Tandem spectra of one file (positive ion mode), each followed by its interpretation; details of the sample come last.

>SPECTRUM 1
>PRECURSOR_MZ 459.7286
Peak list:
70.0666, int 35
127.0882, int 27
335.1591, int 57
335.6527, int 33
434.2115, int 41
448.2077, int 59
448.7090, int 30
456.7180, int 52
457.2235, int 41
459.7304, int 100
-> By mass alone: 127.0882 C6H11N2O+, 70.0666 C4H8N+. Often a marker: 70.0666 (proline immonium); isomers are possible. Formula: undetermined. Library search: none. Elutes at 2.2 min.

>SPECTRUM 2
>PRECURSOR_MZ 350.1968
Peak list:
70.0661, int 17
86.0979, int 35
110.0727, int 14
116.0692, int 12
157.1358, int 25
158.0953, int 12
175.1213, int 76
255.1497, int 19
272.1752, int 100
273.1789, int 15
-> By mass alone: 86.0979 C5H12N+, 70.0661 C4H8N+. Often a marker: 86.0979 (leucine or isoleucine immonium), 70.0661 (proline immonium); isomers are possible. Formula: undetermined. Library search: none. Elutes at 2.3 min.

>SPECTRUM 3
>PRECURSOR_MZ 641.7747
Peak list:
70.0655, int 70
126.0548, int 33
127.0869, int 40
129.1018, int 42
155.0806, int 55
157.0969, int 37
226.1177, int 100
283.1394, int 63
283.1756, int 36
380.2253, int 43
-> By mass alone: 70.0655 C4H8N+. Often a marker: 70.0655 (proline immonium); isomers are possible. Formula: undetermined. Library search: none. Elutes at 2.9 min.

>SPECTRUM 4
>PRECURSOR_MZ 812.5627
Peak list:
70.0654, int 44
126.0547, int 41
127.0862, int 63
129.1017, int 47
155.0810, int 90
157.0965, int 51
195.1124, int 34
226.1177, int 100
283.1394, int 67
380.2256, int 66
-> By mass alone: 70.0654 C4H8N+. Often a marker: 70.0654 (proline immonium); isomers are possible. Formula: undetermined. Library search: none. Elutes at 2.9 min.

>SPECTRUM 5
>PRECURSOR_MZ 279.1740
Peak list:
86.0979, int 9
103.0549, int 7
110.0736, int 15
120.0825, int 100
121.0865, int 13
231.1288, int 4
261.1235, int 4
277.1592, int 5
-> By mass alone: 103.0549 C8H7+, 86.0979 C5H12N+. Formula: undetermined. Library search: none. Elutes at 3.2 min.

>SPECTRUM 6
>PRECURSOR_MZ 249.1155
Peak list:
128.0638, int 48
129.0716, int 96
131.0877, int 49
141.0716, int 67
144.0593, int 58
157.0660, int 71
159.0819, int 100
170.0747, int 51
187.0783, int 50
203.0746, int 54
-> Mass differences fit C2H6O to 203.0746. By mass alone: 141.0716 C11H9+, 129.0716 C10H9+. Formula: undetermined. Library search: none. Elutes at 3.5 min.

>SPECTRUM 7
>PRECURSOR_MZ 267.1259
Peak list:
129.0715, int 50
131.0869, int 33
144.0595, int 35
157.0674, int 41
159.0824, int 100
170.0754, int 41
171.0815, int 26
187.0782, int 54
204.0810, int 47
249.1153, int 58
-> Mass differences fit H2O to 249.1153. By mass alone: 131.0869 C10H11+, 129.0715 C10H9+. Formula: undetermined. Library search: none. Elutes at 3.5 min.

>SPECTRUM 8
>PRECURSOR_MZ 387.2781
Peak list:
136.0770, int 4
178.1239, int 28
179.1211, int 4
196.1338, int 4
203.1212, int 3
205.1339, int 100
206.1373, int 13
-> Tentative composition C20H36N4NaO2+. Confidence 0.78. Elutes at 3.8 min.
Peak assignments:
  178.1239 = C11H16NO+
  196.1338 = C11H18NO2+
  205.1339 = C12H17N2O+

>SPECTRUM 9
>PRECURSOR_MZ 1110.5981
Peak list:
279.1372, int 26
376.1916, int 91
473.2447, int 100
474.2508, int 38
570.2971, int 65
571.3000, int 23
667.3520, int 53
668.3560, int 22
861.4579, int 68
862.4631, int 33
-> Formula: undetermined. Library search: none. Elutes at 4.4 min.

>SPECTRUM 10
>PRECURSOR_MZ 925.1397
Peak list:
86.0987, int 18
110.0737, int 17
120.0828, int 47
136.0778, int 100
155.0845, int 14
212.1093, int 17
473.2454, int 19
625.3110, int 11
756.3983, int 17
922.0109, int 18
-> Formula: undetermined. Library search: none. Elutes at 4.5 min.

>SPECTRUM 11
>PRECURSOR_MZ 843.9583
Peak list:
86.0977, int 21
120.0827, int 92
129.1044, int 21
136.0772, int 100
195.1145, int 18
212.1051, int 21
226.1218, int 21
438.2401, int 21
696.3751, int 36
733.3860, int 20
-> By mass alone: 136.0772 C8H10NO+, 86.0977 C5H12N+. Often a marker: 136.0772 (tyrosine immonium), 86.0977 (leucine or isoleucine immonium); isomers are possible. Formula: undetermined. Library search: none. Elutes at 4.6 min.

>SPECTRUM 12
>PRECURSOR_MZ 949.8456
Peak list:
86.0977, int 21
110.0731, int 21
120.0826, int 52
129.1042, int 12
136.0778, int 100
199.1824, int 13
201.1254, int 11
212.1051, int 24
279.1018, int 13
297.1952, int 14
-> By mass alone: 86.0977 C5H12N+. Often a marker: 86.0977 (leucine or isoleucine immonium); isomers are possible. Formula: undetermined. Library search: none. Elutes at 4.7 min.

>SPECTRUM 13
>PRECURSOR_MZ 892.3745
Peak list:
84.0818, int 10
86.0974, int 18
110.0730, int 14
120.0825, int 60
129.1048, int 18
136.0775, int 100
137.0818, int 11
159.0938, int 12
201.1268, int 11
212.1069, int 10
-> By mass alone: 136.0775 C8H10NO+, 120.0825 C8H10N+, 86.0974 C5H12N+, 84.0818 C5H10N+. Often a marker: 136.0775 (tyrosine immonium), 120.0825 (phenylalanine immonium), 86.0974 (leucine or isoleucine immonium); isomers are possible. Formula: undetermined. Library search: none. Elutes at 4.8 min.

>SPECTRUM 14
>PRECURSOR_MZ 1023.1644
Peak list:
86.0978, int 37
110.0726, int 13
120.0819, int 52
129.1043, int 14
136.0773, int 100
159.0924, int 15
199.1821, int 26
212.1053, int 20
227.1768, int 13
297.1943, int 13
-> By mass alone: 136.0773 C8H10NO+, 120.0819 C8H10N+, 86.0978 C5H12N+. Often a marker: 136.0773 (tyrosine immonium), 120.0819 (phenylalanine immonium), 86.0978 (leucine or isoleucine immonium); isomers are possible. Formula: undetermined. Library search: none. Elutes at 4.8 min.

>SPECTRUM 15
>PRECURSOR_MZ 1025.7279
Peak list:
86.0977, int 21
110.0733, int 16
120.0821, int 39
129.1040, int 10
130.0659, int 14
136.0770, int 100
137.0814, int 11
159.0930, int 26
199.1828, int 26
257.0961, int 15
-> By mass alone: 136.0770 C8H10NO+, 130.0659 C9H8N+, 120.0821 C8H10N+, 86.0977 C5H12N+. Often a marker: 136.0770 (tyrosine immonium), 120.0821 (phenylalanine immonium), 86.0977 (leucine or isoleucine immonium); isomers are possible. Formula: undetermined. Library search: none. Elutes at 5.0 min.

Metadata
Source: Homo sapiens
Acquired on: maXis
Study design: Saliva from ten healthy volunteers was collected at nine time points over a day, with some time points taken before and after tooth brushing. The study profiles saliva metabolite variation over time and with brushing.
Time: time point 8
Material: saliva
Extract: methanol
Treatment: before tooth brushing
Data set: SEED - Saliva Metabolomics
Tags: SEED, Saliva
Repository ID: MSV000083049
